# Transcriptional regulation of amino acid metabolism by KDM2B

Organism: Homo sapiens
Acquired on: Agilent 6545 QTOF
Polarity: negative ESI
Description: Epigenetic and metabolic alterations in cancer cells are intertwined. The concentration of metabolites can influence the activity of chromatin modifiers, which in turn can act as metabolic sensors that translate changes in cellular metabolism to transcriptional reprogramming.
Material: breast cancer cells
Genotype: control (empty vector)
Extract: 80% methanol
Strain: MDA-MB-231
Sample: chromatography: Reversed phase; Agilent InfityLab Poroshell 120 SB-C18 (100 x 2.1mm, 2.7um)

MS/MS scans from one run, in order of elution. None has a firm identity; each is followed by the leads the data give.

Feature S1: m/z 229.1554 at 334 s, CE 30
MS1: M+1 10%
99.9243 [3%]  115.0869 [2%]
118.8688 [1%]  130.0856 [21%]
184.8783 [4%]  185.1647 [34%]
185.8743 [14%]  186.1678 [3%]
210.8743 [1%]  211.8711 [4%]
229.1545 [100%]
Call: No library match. Formula: undetermined. Losses from the precursor: CO2 to 185.1647.

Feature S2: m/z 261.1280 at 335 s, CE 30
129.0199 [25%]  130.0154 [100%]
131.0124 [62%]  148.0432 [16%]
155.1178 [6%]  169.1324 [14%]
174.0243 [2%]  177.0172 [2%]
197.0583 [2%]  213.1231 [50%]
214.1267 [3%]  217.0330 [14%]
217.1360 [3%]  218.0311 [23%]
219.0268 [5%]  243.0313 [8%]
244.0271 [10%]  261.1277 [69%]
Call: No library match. Formula: undetermined. Losses from the precursor: CH4S to 213.1231.

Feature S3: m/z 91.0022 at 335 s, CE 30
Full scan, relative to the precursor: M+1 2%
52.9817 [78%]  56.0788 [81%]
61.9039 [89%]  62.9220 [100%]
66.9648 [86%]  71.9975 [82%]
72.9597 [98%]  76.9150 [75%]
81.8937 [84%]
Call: Reads as inorganic or metal-containing ion. Confidence 0.65.

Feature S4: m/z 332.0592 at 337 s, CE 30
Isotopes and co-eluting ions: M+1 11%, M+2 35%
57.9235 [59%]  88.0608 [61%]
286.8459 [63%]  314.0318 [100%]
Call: Ion formula probably C11H15ClN5O3S-. Another ion of the same compound would help confirm this. Some main peaks are unassigned, so the spectrum may be mixed.

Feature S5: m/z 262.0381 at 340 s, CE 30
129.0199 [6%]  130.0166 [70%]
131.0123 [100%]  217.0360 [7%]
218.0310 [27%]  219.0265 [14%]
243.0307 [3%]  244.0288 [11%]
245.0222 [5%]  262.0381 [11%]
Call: Reads as metal adduct ion. Confidence 0.60.

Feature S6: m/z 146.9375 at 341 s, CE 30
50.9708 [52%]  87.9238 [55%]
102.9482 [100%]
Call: Reads as inorganic or metal-containing ion. Confidence 0.80.

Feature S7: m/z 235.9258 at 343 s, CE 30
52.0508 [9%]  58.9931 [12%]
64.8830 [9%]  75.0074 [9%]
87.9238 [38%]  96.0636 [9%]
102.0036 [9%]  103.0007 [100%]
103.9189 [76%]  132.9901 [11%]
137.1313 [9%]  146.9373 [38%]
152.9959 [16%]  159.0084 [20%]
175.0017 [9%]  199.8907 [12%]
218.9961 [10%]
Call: Reads as inorganic or metal-containing ion. Confidence 0.80.

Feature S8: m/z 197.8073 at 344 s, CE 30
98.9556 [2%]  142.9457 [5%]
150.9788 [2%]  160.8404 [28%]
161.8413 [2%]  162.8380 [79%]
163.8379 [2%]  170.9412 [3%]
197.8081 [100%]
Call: Reads as inorganic or metal-containing ion. Confidence 0.80.

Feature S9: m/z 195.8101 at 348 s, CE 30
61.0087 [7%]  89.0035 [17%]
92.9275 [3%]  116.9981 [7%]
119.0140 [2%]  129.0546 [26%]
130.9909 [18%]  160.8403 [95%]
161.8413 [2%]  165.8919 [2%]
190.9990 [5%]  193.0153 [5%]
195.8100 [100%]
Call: Reads as inorganic or metal-containing ion. Confidence 0.80. The spectrum may be mixed.

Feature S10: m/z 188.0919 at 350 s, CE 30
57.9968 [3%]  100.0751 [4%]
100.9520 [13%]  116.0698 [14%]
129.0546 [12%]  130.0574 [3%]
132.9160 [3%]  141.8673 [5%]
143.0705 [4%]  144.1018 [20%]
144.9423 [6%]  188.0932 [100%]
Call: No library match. Formula: undetermined. Losses from the precursor: CO2 to 144.1018.

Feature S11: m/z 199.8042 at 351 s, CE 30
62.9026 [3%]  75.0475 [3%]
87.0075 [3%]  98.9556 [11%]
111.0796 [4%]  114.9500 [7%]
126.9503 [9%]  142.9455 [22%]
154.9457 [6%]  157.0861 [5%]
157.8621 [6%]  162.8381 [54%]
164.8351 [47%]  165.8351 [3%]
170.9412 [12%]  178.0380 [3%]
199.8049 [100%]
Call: Reads as inorganic or metal-containing ion. Confidence 0.80.

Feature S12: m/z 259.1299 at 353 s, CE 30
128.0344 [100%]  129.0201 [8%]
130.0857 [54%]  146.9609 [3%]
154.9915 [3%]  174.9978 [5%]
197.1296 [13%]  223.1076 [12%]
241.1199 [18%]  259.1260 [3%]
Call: Ion formula probably C11H19N2O5-. This spectrum alone may not be enough to confirm it. Confidence 0.84.
Fragment ions: 259.1260 precursor; 223.1076 C11H15N2O3- (loss of 2 H2O); 130.0857 C6H12NO2-; 128.0344 C5H6NO3-

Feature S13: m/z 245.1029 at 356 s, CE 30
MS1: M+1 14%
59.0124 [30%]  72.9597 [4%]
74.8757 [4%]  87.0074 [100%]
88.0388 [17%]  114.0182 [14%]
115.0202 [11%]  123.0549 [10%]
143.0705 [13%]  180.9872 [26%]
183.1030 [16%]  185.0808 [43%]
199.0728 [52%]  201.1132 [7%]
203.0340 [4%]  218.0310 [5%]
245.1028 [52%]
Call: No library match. Formula: undetermined. Losses from the precursor: C2H4O2 to 185.0808.

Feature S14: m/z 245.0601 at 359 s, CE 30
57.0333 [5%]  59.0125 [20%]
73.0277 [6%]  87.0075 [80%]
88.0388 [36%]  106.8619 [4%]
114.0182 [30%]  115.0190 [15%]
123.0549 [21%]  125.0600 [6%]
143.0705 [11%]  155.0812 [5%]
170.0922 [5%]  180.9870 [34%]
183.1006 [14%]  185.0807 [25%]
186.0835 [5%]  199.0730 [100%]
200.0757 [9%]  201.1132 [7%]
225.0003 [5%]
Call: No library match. Formula: undetermined.

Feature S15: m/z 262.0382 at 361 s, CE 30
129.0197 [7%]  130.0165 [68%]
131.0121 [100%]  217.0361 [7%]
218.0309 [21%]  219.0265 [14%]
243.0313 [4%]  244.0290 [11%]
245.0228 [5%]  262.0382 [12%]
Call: Reads as metal adduct ion. Confidence 0.60.
